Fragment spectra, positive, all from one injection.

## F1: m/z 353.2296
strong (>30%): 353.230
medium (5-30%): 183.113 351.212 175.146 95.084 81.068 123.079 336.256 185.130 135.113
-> Ion formula probably C20H33O5+. Retention time: 4.4 min.

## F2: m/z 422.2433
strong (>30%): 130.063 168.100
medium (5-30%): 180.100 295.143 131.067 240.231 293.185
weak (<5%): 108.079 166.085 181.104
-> Fragment formulas: 168.100 C9H14NO2+, 130.063 C9H8N+. C25H32N3O3+; most likely C25H31N3O3 as [M+H]+. No structure assigned. Retention time: 4.4 min.

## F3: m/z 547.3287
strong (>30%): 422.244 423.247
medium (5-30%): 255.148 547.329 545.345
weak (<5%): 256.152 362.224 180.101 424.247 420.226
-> C32H43N4O4+; most likely C32H42N4O4 as [M+H]+. No structure assigned. Class: Tetrapyrroles and derivatives. Retention time: 4.5 min.

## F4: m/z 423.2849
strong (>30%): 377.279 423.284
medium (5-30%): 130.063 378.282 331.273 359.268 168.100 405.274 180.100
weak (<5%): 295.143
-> C23H39N2O5+; most likely C23H38N2O5 as [M+H]+. No structure assigned. Retention time: 4.5 min.

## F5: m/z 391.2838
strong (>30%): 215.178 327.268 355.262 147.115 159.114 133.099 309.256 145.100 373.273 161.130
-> C24H39O4+; most likely C24H38O4 as [M+H]+. No structure assigned. Class: Steroids and steroid derivatives. Retention time: 4.6 min.
Structure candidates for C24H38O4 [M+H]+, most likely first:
3alpha,12beta-Dihydroxy-5beta-chol-9(11)-en-24-oic Acid, CC(CCC(=O)O)C1CCC2C3CCC4CC(O)CCC4(C)C3=CC(O)C12C: 30%
7beta-Hydroxy-12-oxo-5beta-cholan-24-oic Acid, CC(CCC(=O)O)C1CCC2C3C(O)CC4CCCCC4(C)C3CC(=O)C12C: 8%
3a,7k-chenodeoxy-cholic-acid, CC(CCC(=O)O)C1CCC2C3C(=O)CC4CC(O)CCC4(C)C3CCC12C: 5%
CC(CC(O)C(=O)O)C1CCC2C3CCC4CCCCC4(C)C3CC(=O)C12C: 4%
not listed: 53%

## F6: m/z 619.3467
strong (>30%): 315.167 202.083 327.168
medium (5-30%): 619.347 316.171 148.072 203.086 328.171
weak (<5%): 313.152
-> [M+Na]+ of C33H48N4O6, probably Stercobilinogen, CCC1C(=O)NC(Cc2[nH]c(Cc3[nH]c(CC4NC(=O)C(C)C4CC)c(C)c3CCC(=O)O)c(CCC(=O)O)c2C)C1C. Retention time: 4.6 min.
Structure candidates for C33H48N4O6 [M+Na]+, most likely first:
Stercobilinogen, CCC1C(=O)NC(Cc2[nH]c(Cc3[nH]c(CC4NC(=O)C(C)C4CC)c(C)c3CCC(=O)O)c(CCC(=O)O)c2C)C1C: 77%
not listed: 23%

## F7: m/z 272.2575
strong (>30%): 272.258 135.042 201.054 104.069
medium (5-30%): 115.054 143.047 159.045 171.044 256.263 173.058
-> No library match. No formula scored well. Small ions: 104.069 C4H10NO2+. Retention time: 4.6 min.

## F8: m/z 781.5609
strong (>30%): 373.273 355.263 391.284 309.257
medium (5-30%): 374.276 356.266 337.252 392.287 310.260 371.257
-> Ion formula C48H77O8+; adduct and structure open. Retention time: 4.9 min.

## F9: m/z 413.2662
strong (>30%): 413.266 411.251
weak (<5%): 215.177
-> Ion formula probably C26H37O4+. A better scan would help confirm this. Retention time: 4.9 min.

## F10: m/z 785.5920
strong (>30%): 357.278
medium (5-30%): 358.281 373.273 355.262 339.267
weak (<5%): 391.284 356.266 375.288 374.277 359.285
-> Main product ions: 355.262 C24H35O2+, 339.267 C24H35O+. Ion formula C48H81O8+; adduct and structure open. Retention time: 5.1 min.

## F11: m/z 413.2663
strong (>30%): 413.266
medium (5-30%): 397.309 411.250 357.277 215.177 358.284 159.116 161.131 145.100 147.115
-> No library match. No formula scored well. Small ions: 161.131 C12H17+, 159.116 C12H15+, 147.115 C11H15+, 145.100 C11H13+. Retention time: 5.2 min.

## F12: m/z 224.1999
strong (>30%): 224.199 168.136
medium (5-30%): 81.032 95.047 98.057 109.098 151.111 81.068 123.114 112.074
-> Likely the lipid FA 10:2 amide of isobutylamine (C14H25NO, [M+H]+). Retention time: 5.3 min.

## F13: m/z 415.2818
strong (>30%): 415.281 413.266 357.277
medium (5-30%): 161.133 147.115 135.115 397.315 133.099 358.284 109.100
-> Ion formula C24H40NaO4+; adduct and structure open. Class: Steroids and steroid derivatives. Retention time: 5.4 min.

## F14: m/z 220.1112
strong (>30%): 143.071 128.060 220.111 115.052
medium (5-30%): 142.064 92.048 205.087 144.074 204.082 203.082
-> Assigned ions: 142.064 C10H8N+, 115.052 C9H7+, 92.048 C6H6N+. [M+H]+ of C16H13N, probably N-phenyl-2H-naphthalen-1-imine, C1=Cc2ccccc2C(=Nc2ccccc2)C1. Class: Naphthalenes. Retention time: 5.6 min.
Structure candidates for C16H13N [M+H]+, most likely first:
N-phenyl-2H-naphthalen-1-imine, C1=Cc2ccccc2C(=Nc2ccccc2)C1: 71%
N-phenyl-1H-naphthalen-2-imine, C1=Cc2ccccc2CC1=Nc1ccccc1: 6%
not listed: 23%

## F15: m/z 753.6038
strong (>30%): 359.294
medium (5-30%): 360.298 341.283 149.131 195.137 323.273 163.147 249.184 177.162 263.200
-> Main product ions: 195.137 C12H19O2+, 163.147 C12H19+, 149.131 C11H17+. Ion formula C48H81O6+; adduct and structure open. Retention time: 5.8 min.

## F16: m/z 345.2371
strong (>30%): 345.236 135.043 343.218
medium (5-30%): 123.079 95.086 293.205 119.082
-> Ion formula probably C20H34NaO3+. Another ion of the same compound would help confirm this. Retention time: 6.0 min.

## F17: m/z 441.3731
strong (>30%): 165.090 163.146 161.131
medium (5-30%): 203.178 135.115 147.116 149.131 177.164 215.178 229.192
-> [M+H]+ of C30H48O2, probably Soyaspongenol C, CC1(C)C=CC2(C)CCC3(C)C(=CCC4C5(C)CCC(O)C(C)(CO)C5CCC43C)C2C1. Class: Prenol lipids. Retention time: 6.1 min.
Structure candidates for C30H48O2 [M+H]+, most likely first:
Soyaspongenol C, CC1(C)C=CC2(C)CCC3(C)C(=CCC4C5(C)CCC(O)C(C)(CO)C5CCC43C)C2C1: 76%
allobetulone, CC1(C)CCC23CCC4(C)C(CCC5C6(C)CCC(=O)C(C)(C)C6CCC54C)C2C1OC3: 5%
betulone, C=C(C)C1CCC2(CO)CCC3(C)C(CCC4C5(C)CCC(=O)C(C)(C)C5CCC43C)C12: 4%
not listed: 15%

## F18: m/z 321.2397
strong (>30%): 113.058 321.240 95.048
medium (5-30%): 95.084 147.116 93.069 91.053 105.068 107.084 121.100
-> Ion formula C18H34NaO3+; adduct and structure open. Class: Fatty Acyls. Another ion of the same compound would help confirm this. Retention time: 6.1 min.

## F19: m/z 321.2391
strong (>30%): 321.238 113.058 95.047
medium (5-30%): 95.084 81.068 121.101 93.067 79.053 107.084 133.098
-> [M+Na]+ of C18H34O3; best candidate, uncertain: 10-Oxooctadecanoic acid, CCCCCCCCC(=O)CCCCCCCCC(=O)O. Class: Fatty Acyls. Another ion of the same compound would help confirm this. Retention time: 6.1 min.

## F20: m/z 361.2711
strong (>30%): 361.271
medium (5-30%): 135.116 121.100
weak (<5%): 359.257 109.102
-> Ion formula probably C23H37O3+. Retention time: 6.2 min.

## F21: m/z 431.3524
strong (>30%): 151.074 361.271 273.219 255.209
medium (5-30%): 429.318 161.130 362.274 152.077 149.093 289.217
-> Fragment formulas: 361.271 C23H37O3+, 273.219 C19H29O+, 255.209 C19H27+, 161.130 C12H17+, 151.074 C9H11O2+, 149.093 C10H13O+. Ion formula probably C28H47O3+. Retention time: 6.3 min.
Structure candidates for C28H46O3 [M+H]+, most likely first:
Cc1c(O)cc2c(c1C)OC(C)(CCCC(C)CCCC(C)CCCC(C)C)CC2=O: 8%
Cc1c(O)cc2c(c1C)OC(C)(CCCC(C)CCCC(C)CCC1OC1(C)C)CC2 (in silico): 7%
not listed: 85%

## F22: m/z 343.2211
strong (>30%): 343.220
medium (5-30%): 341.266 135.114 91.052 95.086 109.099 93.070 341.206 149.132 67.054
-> Ion formula probably C20H32NaO3+. Another ion of the same compound would help confirm this. Retention time: 6.3 min.

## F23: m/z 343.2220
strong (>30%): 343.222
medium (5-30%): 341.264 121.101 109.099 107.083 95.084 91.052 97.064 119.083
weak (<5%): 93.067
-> Ion formula probably C20H32NaO3+. Another ion of the same compound would help confirm this. Retention time: 6.3 min.

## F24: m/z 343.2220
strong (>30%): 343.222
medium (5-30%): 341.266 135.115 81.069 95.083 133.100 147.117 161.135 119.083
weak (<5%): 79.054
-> Ion formula probably C20H32NaO3+. Another ion of the same compound would help confirm this. Retention time: 6.4 min.

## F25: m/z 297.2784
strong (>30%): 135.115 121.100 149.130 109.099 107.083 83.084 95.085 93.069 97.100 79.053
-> Tentatively the lipid FA 18:1 methyl ester (C19H36O2, [M+H]+). Retention time: 6.7 min.

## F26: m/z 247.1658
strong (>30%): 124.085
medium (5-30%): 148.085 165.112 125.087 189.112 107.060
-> Fragment formulas: 165.112 C8H13N4+, 148.085 C8H10N3+, 124.085 C6H10N3+. Ion formula probably C12H19N6+. Retention time: 7.6 min.

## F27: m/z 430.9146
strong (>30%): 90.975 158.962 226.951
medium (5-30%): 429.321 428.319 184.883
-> Probably not a sample metabolite as such: salt cluster ion, C6H6O12Na7+. Retention time: 7.8 min.

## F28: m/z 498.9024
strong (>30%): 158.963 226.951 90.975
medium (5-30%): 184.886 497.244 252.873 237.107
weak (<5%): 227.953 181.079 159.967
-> Probably not a sample metabolite as such: salt cluster ion, C7H3O10F6Na6+. Retention time: 8.0 min.

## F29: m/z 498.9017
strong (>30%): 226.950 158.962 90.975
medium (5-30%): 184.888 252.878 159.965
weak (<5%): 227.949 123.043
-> Probably not a sample metabolite as such: salt cluster ion, C7H3O10F6Na6+. Retention time: 8.1 min.

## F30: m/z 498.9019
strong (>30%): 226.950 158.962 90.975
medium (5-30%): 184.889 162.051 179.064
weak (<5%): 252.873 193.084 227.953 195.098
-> Probably not a sample metabolite as such: salt cluster ion, C7H3O10F6Na6+. Retention time: 8.1 min.

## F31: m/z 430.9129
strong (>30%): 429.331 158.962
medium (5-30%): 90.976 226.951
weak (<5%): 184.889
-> Reads as inorganic or metal-containing ion. Retention time: 8.2 min.

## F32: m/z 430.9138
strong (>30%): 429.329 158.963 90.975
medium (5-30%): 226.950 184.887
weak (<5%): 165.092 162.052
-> Reads as inorganic or metal-containing ion. Retention time: 8.2 min.

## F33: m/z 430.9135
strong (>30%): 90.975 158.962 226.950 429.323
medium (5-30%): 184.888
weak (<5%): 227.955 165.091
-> Reads as inorganic or metal-containing ion. Retention time: 8.2 min.

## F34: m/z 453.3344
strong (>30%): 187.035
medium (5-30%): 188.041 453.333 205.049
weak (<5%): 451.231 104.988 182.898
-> Ion formula probably C28H46NaO3+. Retention time: 8.3 min.
Structure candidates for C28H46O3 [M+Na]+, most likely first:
Cc1c(O)cc2c(c1C=O)OC(C)(CCCC(C)CCCC(C)CCCC(C)C)CC2: 11%
Cc1cc(O)c(C=O)c2c1OC(C)(CCCC(C)CCCC(C)CCCC(C)C)CC2: 10%
CC(=O)c1c(O)ccc2c1OC(C)(CCCC(C)CCCC(C)CCCC(C)C)CC2: 6%
CC(=O)c1cc2c(cc1O)OC(C)(CCCC(C)CCCC(C)CCCC(C)C)CC2: 4%
not listed: 69%

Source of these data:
Species: Homo sapiens
Mass spectrometer: maXis
Sample: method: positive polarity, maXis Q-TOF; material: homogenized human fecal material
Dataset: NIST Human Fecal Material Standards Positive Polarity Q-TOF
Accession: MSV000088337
